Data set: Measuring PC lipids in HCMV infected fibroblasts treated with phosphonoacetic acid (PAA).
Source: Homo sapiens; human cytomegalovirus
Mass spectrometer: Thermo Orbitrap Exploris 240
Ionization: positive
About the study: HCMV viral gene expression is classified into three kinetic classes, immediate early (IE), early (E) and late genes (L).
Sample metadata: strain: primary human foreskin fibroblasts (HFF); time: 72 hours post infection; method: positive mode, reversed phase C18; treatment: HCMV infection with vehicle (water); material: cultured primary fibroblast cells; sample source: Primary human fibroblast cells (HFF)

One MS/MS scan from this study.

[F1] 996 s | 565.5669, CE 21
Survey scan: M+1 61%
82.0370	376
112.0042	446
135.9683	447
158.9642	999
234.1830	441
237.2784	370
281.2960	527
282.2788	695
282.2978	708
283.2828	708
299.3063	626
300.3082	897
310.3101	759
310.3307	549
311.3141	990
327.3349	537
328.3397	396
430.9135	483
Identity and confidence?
Likely formula C36H72N2O2 ([M+H]+, ion C36H73N2O2+). Some main peaks are unassigned, so the spectrum may be mixed.
